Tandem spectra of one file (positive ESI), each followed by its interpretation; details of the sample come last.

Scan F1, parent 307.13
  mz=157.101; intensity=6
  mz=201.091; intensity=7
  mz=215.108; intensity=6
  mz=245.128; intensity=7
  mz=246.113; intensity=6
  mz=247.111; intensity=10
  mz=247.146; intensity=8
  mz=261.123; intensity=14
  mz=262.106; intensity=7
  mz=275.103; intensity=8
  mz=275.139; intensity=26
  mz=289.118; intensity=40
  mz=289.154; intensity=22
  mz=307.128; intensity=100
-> By mass alone: 157.101 C12H13+. Observed at 190 s.

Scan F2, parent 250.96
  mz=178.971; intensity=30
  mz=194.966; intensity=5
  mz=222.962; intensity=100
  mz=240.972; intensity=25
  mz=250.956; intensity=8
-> Reads as inorganic or metal-containing ion. Observed at 193 s.

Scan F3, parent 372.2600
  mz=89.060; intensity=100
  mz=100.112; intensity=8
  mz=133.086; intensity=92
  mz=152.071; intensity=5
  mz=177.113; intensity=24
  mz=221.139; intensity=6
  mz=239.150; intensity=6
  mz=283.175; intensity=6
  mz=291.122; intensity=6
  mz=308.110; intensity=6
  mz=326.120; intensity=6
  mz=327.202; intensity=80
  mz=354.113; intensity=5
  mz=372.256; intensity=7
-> By mass alone: 152.071 C8H10NO2+, 100.112 C6H14N+, 89.060 C4H9O2+. Observed at 194 s.

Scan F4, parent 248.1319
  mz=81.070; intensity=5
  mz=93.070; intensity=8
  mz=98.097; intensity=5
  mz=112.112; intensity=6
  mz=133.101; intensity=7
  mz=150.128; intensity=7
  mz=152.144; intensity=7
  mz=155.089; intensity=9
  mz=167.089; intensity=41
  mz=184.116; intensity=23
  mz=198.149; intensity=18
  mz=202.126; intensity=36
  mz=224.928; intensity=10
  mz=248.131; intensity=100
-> By mass alone: 152.144 C10H18N+, 112.112 C7H14N+, 98.097 C6H12N+, 81.070 C6H9+. Observed at 194 s.

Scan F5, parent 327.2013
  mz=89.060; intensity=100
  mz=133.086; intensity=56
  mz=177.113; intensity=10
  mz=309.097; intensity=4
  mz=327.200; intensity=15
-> By mass alone: 89.060 C4H9O2+. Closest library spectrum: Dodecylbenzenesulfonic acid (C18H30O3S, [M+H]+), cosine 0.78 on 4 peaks; too weak to name it. Observed at 195 s.

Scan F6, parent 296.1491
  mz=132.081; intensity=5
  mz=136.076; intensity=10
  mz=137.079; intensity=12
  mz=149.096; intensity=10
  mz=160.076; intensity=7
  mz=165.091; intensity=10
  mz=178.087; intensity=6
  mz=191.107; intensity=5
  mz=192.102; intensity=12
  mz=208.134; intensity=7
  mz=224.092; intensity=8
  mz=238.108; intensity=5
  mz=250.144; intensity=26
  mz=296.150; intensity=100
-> By mass alone: 132.081 C9H10N+. Observed at 195 s.

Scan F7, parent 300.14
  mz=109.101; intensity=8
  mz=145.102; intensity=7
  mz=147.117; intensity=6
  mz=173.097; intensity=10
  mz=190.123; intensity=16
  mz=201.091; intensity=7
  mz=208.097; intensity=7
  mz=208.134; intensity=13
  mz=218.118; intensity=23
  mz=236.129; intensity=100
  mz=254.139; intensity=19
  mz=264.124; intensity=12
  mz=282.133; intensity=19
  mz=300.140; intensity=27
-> By mass alone: 147.117 C11H15+, 109.101 C8H13+. Observed at 196 s.

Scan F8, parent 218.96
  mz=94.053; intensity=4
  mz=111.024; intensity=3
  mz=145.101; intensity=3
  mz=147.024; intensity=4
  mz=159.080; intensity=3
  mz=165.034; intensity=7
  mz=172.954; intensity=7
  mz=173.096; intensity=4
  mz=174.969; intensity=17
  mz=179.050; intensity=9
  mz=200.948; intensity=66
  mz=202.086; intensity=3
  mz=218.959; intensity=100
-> No confident match or formula. Observed at 196 s.

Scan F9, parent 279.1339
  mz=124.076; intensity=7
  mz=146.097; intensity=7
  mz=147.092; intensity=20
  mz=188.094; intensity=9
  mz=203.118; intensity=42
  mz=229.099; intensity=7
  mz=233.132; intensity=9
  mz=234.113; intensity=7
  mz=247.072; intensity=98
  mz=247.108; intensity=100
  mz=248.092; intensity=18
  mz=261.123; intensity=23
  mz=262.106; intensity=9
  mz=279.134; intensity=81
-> By mass alone: 147.092 C9H11N2+, 146.097 C10H12N+. Observed at 197 s.

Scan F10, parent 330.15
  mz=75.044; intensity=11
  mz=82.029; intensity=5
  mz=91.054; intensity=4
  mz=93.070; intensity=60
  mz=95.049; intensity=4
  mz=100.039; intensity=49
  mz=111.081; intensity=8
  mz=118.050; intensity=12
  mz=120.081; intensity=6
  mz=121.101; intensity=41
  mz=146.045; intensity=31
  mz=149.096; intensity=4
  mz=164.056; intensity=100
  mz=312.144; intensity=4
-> By mass alone: 121.101 C9H13+, 120.081 C8H10N+, 118.050 C4H8NO3+, 100.039 C4H6NO2+, 93.070 C7H9+, 82.029 C4H4NO+, 75.044 C3H7O2+. Observed at 200 s.

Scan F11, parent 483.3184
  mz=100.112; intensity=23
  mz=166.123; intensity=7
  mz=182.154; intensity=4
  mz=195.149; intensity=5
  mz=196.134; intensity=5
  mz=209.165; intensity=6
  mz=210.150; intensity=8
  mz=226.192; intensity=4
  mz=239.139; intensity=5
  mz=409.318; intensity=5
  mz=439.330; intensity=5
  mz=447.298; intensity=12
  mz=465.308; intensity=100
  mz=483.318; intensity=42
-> By mass alone: 100.112 C6H14N+. Observed at 200 s.

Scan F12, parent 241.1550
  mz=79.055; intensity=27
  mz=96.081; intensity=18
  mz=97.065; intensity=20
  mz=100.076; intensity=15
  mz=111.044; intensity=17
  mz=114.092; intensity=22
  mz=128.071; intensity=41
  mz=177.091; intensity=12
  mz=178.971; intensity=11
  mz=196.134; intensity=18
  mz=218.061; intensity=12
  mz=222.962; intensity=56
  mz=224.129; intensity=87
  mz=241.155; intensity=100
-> By mass alone: 96.081 C6H10N+, 79.055 C6H7+. Observed at 201 s.

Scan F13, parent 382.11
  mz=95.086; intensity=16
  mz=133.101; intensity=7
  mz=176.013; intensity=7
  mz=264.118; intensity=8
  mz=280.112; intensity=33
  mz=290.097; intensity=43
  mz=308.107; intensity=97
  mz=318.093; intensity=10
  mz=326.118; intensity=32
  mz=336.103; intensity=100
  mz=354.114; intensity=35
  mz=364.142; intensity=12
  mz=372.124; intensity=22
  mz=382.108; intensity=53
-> By mass alone: 133.101 C10H13+, 95.086 C7H11+. Observed at 202 s.

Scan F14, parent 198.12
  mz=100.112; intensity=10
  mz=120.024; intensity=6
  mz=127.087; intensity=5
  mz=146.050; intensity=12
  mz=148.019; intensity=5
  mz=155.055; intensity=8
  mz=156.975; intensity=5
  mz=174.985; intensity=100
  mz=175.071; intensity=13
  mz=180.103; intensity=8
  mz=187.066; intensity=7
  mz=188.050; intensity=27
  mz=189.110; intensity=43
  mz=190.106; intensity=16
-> By mass alone: 100.112 C6H14N+. Observed at 202 s.

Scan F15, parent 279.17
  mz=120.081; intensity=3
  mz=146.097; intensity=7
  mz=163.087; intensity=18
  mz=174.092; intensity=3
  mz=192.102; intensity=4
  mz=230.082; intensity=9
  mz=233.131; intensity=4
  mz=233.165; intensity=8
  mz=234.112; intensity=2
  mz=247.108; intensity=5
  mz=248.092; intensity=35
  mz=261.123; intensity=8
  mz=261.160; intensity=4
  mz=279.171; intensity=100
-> By mass alone: 146.097 C10H12N+, 120.081 C8H10N+. Observed at 202 s.

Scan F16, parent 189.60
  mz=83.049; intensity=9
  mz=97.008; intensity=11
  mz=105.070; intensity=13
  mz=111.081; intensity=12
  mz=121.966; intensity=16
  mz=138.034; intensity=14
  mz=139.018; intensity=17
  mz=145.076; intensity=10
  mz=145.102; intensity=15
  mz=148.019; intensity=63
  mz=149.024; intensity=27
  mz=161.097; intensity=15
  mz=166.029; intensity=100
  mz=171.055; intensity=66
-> Unassigned. Observed at 203 s.

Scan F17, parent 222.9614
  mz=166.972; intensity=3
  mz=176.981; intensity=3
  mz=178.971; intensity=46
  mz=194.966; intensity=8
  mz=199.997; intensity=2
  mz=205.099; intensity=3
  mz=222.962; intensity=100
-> Reads as inorganic or metal-containing ion. Observed at 204 s.

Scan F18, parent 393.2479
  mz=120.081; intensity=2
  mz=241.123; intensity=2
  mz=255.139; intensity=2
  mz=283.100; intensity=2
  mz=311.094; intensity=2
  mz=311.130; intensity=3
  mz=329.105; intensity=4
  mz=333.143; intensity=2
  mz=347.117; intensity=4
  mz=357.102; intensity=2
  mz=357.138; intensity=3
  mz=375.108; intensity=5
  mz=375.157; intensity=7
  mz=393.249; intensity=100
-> By mass alone: 120.081 C8H10N+. Observed at 205 s.

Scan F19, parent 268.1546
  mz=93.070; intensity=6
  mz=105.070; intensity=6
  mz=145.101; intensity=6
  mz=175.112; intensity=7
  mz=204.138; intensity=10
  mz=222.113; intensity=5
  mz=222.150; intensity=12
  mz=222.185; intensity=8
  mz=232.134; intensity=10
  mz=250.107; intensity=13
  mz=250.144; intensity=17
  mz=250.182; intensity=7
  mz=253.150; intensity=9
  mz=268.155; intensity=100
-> By mass alone: 145.101 C11H13+, 105.070 C8H9+, 93.070 C7H9+. Observed at 205 s.

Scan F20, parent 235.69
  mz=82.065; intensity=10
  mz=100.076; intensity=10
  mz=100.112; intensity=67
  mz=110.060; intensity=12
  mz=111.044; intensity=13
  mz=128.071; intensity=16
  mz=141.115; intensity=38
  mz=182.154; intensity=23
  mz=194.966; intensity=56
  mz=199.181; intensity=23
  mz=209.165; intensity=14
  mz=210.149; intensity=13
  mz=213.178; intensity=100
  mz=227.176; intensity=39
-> Not annotated. Observed at 207 s.

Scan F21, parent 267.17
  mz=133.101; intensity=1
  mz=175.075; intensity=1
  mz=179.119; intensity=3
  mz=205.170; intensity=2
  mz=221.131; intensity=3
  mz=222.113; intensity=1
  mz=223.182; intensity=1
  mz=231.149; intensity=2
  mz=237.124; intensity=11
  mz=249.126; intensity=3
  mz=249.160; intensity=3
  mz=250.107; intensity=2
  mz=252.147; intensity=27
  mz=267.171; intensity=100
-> By mass alone: 133.101 C10H13+. Observed at 208 s.

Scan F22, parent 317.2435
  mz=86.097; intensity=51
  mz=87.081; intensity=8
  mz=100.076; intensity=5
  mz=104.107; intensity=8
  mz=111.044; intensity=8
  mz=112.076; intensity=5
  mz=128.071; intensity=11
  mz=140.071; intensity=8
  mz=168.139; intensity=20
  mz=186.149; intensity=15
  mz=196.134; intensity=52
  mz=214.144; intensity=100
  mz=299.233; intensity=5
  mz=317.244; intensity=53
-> By mass alone: 104.107 C5H14NO+, 86.097 C5H12N+. Observed at 209 s.

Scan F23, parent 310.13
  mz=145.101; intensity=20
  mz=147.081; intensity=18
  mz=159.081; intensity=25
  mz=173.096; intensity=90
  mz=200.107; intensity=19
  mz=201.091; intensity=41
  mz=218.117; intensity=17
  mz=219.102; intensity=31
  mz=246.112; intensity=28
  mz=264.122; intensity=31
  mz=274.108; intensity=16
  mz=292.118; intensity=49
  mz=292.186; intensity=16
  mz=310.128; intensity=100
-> By mass alone: 145.101 C11H13+. Observed at 209 s.

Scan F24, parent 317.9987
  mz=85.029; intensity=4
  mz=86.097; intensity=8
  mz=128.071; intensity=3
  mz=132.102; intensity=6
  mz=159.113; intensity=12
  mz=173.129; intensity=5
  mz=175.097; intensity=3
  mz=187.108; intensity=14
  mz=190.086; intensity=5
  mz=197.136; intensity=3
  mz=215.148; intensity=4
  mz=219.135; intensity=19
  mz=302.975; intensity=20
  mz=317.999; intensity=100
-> By mass alone: 86.097 C5H12N+, 85.029 C4H5O2+. Observed at 210 s.

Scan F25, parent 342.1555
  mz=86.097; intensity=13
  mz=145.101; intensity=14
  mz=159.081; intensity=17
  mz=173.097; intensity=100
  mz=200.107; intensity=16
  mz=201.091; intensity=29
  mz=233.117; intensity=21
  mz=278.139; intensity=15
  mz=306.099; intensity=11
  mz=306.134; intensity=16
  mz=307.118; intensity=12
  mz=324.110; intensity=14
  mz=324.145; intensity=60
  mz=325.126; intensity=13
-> By mass alone: 145.101 C11H13+, 86.097 C5H12N+. Observed at 211 s.

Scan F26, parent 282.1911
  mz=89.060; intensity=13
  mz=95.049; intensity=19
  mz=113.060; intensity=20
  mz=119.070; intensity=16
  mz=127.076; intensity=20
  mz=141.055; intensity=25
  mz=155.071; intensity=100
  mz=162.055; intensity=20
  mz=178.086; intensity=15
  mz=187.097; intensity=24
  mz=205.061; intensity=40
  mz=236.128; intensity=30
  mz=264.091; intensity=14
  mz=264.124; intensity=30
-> By mass alone: 119.070 C5H11O3+, 89.060 C4H9O2+. Observed at 211 s.

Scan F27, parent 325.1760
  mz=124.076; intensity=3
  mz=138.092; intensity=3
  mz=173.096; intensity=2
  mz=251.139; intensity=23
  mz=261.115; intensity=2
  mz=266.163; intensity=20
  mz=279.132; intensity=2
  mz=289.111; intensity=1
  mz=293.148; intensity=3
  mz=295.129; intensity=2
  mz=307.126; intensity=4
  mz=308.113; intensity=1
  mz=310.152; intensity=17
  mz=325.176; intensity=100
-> Unknown. Observed at 212 s.

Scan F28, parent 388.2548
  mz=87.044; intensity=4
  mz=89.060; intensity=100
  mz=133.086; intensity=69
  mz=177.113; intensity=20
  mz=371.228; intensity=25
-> By mass alone: 89.060 C4H9O2+. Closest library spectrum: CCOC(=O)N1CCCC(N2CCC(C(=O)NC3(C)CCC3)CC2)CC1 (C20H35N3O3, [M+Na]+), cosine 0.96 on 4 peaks; too weak to name it. Observed at 212 s.

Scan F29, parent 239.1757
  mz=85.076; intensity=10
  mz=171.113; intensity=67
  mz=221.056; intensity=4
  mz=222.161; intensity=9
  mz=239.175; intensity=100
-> By mass alone: 85.076 C4H9N2+. Observed at 214 s.

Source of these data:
Species named by the depositors: Pseudonitzschia
MS platform: Q-Exactive
Sample metadata: material: coastal seawater dissolved organic matter; setting: coastal seawater site; extract: unfiltered
Project: Pseudonitzschia Metabolomes
Tags: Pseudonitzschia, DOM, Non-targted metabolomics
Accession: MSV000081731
